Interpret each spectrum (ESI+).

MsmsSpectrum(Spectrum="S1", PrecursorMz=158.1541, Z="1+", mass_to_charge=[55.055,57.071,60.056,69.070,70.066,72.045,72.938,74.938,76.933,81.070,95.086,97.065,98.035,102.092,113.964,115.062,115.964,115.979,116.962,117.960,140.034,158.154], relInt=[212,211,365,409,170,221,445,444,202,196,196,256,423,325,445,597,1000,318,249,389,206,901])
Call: Tentative composition C9H20NO+. Some main peaks are unassigned, so the spectrum may be mixed. It comes off at 0.4 min.

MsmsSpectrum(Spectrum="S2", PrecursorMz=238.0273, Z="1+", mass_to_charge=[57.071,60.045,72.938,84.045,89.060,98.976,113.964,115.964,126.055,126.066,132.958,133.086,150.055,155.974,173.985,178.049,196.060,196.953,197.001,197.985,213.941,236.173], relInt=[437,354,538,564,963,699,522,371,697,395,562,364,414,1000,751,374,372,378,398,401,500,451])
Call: Small ions: 126.055 C6H8NO2+, 84.045 C4H6NO+. No confident formula. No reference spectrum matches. It comes off at 0.4 min.

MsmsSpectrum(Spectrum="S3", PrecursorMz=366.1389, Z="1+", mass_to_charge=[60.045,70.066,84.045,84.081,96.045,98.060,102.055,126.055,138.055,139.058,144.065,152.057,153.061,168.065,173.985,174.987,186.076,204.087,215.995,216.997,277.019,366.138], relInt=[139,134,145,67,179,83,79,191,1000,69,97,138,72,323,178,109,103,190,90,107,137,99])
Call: [M+H-H2O]+ of C14H25NO11; probably Gal.beta.1-4GlcNAc, CC(=O)NC1C(O)OC(CO)C(OC2OC(CO)C(O)C(O)C2O)C1O or a near isomer. It comes off at 0.4 min.
Candidates for C14H25NO11 [M+H-H2O]+, with the chance of each: Gal.beta.1-4GlcNAc, CC(=O)NC1C(O)OC(CO)C(OC2OC(CO)C(O)C(O)C2O)C1O: 0.27; beta-Galf-(1->4)-GlcpNAc, CC(=O)NC1C(O)OC(CO)C(OC2OC(C(O)CO)C(O)C2O)C1O: 0.09; Glycan Lacto-N-biose, CC(=O)NC1C(O)OC(CO)C(O)C1OC1OC(CO)C(O)C(O)C1O: 0.05; CC(=O)NC1C(O)OC(CO)C(OC2(CO)OC(CO)C(O)C2O)C1O: 0.03; beta-Galp-(1->6)-GlcNAcp, CC(=O)NC1C(O)OC(COC2OC(CO)C(O)C(O)C2O)C(O)C1O: 0.03; other: 0.53
Peak assignments: 60.045 C2H6NO+; 70.066 C4H8N+; 84.045 C4H6NO+; 84.081 C5H10N+; 96.045 C5H6NO+; 98.060 C5H8NO+; 102.055 C4H8NO2+; 126.055 C6H8NO2+; 138.055 C7H8NO2+; 144.065 C6H10NO3+; 168.065 C8H10NO3+; 174.987 C5H3O7+; 186.076 C8H12NO4+; 204.087 C8H14NO5+; 366.138 precursor

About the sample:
MS platform: Q Exactive
Method: C8 column, positive mode, Q Exactive
Run type: blank
Title: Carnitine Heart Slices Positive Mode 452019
